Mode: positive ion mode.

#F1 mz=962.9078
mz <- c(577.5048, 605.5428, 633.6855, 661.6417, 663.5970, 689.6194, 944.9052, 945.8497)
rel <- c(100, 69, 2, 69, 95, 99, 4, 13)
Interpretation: Ion formula probably C61H120NO6+. Elutes at 1832 s.

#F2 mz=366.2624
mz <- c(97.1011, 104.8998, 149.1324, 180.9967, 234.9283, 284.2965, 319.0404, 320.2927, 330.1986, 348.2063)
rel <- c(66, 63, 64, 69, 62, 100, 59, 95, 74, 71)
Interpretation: Ion formula probably C21H36NO4+. Elutes at 1859 s.

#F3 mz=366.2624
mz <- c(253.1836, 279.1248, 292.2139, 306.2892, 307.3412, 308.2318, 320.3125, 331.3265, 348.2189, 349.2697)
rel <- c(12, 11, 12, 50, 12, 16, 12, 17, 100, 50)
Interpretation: Ion formula probably C21H36NO4+. A better scan would help confirm this. Much of the strong signal is not assigned to this ion. Elutes at 1825 s.

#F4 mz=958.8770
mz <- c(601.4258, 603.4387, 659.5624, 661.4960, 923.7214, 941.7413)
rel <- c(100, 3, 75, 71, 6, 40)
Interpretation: Ion formula probably C61H116NO6+. Much of the strong signal is not assigned to this ion. Elutes at 1747 s.

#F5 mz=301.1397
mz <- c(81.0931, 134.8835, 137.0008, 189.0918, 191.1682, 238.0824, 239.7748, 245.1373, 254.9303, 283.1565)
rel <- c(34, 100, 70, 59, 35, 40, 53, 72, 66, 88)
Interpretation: Ion formula probably C16H22NaO4+. A better scan would help confirm this. Elutes at 1747 s.

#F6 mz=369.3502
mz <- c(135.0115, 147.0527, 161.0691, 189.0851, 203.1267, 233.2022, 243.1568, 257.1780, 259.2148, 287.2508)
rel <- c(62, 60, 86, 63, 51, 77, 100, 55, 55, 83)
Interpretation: The ion is C27H45+. A better scan would help confirm this. Much of the strong signal is not assigned to this ion. Elutes at 1800 s.

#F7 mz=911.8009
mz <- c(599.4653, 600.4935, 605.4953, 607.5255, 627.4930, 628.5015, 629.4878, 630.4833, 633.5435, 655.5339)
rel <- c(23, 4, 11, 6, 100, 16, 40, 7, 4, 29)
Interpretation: Likely formula C57H108O6 ([M+Na]+, ion C57H108NaO6+). Class: Glycerolipids. A better scan would help confirm this. Elutes at 1748 s.
Fragment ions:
- 599.4653 C36H64NaO5+
- 607.5255 C36H72NaO5+
- 627.4930 C38H68NaO5+
- 628.5015 C38H69NaO5+•

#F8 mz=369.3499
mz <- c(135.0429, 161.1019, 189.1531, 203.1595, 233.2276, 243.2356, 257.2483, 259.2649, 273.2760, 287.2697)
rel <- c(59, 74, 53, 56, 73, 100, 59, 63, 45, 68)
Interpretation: Ion formula probably C27H45+. A better scan would help confirm this. Much of the strong signal is not assigned to this ion. Elutes at 1788 s.

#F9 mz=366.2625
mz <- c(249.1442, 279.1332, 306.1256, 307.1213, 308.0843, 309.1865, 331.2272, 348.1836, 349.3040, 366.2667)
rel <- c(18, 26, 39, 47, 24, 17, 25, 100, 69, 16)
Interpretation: Ion formula probably C21H36NO4+. Much of the strong signal is not assigned to this ion. Elutes at 1851 s.

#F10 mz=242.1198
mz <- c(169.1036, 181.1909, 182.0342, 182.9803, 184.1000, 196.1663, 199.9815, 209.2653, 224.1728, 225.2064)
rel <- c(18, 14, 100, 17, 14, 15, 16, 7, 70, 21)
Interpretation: Ion formula probably C12H20NO2S+. A better scan would help confirm this. Much of the strong signal is not assigned to this ion. Elutes at 1793 s.

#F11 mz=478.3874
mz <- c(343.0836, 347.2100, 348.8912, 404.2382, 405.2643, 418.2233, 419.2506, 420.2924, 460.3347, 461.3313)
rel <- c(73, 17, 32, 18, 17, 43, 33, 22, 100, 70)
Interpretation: Ion formula probably C29H52NO4+. Much of the strong signal is not assigned to this ion. Elutes at 1768 s.

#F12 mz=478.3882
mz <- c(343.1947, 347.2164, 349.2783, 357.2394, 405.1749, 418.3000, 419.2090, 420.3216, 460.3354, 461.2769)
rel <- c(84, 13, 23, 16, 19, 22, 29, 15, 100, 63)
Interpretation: Ion formula probably C29H52NO4+. A better scan would help confirm this. Much of the strong signal is not assigned to this ion. Elutes at 1820 s.

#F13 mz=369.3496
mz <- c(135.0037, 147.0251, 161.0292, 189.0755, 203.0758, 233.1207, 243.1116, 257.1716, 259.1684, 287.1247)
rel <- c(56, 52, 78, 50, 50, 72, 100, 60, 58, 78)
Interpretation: The ion is C27H45+. A better scan would help confirm this. Much of the strong signal is not assigned to this ion. Elutes at 1823 s.

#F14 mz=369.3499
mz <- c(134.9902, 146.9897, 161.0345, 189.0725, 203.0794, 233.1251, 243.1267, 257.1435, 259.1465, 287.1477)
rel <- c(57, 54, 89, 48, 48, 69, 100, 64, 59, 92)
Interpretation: The ion is C27H45+. A better scan would help confirm this. Much of the strong signal is not assigned to this ion. Elutes at 1810 s.

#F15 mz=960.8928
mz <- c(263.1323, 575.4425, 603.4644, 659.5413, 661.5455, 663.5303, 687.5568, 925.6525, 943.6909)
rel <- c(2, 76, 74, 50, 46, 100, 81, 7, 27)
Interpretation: Ion formula probably C61H118NO6+. Much of the strong signal is not assigned to this ion. Elutes at 1795 s.

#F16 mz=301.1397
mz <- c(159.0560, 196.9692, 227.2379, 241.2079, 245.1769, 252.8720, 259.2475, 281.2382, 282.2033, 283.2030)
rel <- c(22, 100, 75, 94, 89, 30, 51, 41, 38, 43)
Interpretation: Ion formula probably C16H22NaO4+. A better scan would help confirm this. Elutes at 1802 s.

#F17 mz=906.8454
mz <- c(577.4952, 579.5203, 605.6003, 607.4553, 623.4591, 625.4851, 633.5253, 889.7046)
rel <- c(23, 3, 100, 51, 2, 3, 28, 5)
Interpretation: Ion formula probably C57H112NO6+. Much of the strong signal is not assigned to this ion. Elutes at 1745 s.

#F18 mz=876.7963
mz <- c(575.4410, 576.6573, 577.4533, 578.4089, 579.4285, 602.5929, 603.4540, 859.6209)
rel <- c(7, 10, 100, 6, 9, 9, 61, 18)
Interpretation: The ion is C55H106NO6+. A better scan would help confirm this. Much of the strong signal is not assigned to this ion. Elutes at 1759 s.

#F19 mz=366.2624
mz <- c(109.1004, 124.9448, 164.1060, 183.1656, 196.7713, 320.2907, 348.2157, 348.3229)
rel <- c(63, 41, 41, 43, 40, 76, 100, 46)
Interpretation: Ion formula probably C21H36NO4+. A better scan would help confirm this. Elutes at 1824 s.

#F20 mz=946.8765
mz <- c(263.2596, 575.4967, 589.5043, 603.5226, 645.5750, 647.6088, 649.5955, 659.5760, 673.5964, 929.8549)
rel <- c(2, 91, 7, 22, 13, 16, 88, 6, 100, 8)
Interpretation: The ion is C60H116NO6+. Elutes at 1771 s.

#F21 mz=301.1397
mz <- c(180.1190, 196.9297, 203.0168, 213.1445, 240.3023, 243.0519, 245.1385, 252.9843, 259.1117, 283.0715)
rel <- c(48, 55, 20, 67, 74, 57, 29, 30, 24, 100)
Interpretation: Ion formula probably C16H22NaO4+. A better scan would help confirm this. Elutes at 1814 s.

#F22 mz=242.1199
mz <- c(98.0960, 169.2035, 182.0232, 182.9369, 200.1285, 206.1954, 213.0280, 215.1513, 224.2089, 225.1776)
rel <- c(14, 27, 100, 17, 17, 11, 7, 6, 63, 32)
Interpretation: Ion formula probably C12H20NO2S+. A better scan would help confirm this. Much of the strong signal is not assigned to this ion. Elutes at 1803 s.

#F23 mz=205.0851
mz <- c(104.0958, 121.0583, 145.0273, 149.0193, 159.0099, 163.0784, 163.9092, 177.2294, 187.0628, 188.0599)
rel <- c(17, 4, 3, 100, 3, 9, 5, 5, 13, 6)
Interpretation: Ion formula probably C12H13O3+. A better scan would help confirm this. Much of the strong signal is not assigned to this ion. Elutes at 1805 s.

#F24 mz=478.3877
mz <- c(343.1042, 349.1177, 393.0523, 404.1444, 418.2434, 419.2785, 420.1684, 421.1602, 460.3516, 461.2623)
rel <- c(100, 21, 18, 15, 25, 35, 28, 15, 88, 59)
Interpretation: Ion formula probably C29H52NO4+. Much of the strong signal is not assigned to this ion. Elutes at 1859 s.

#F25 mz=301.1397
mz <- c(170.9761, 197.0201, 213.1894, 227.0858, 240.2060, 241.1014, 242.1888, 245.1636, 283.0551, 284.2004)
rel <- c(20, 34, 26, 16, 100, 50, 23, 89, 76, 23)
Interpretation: Ion formula probably C16H22NaO4+. A better scan would help confirm this. Elutes at 1827 s.

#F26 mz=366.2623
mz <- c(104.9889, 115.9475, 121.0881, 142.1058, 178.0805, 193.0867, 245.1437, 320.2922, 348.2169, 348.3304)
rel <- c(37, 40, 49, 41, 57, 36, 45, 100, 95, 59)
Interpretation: Ion formula probably C21H36NO4+. A better scan would help confirm this. Elutes at 1836 s.

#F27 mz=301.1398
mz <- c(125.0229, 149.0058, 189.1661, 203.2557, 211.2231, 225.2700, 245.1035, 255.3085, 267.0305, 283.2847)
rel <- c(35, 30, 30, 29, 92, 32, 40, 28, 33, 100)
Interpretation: Small ions: 125.0229 C6H5O3+. Elutes at 1756 s.

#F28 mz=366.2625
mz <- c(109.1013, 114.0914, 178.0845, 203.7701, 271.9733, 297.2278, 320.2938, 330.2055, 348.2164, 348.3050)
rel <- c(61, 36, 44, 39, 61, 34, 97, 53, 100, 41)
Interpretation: Ion formula probably C21H36NO4+. A better scan would help confirm this. Elutes at 1850 s.

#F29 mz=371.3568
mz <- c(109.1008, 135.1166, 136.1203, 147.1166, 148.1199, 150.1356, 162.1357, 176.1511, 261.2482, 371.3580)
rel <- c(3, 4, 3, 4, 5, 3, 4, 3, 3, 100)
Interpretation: Small ions: 147.1166 C11H15+, 135.1166 C10H15+, 109.1008 C8H13+. Elutes at 1745 s.

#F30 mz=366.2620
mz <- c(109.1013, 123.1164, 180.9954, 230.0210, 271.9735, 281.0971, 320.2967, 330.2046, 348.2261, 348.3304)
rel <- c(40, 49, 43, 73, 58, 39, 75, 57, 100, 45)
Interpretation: Ion formula probably C21H36NO4+. A better scan would help confirm this. Elutes at 1812 s.

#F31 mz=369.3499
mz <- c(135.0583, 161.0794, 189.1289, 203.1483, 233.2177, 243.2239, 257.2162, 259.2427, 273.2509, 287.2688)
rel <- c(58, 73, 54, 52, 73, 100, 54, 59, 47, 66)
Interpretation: The ion is C27H45+. A better scan would help confirm this. Much of the strong signal is not assigned to this ion. Elutes at 1778 s.

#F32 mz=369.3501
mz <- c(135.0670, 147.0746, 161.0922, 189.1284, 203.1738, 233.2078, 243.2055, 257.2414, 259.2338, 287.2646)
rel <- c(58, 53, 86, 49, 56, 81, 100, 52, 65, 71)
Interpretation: Ion formula probably C27H45+. A better scan would help confirm this. Much of the strong signal is not assigned to this ion. Elutes at 1750 s.

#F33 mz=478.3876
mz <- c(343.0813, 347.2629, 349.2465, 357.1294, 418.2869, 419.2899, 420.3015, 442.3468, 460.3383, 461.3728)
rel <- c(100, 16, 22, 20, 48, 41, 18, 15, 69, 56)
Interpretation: Ion formula probably C29H52NO4+. Much of the strong signal is not assigned to this ion. Elutes at 1848 s.

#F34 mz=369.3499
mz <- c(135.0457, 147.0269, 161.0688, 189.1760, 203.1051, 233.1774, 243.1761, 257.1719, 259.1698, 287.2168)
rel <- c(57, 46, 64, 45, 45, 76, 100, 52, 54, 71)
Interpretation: The ion is C27H45+. A better scan would help confirm this. Much of the strong signal is not assigned to this ion. Elutes at 1759 s.

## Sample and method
Sample origin: Homo sapiens
Mass spectrometer: LTQ Velos ETD
Method: LC-MS/MS lipidomics positive mode
Clinical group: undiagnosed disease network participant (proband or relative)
Material: blood plasma
Title: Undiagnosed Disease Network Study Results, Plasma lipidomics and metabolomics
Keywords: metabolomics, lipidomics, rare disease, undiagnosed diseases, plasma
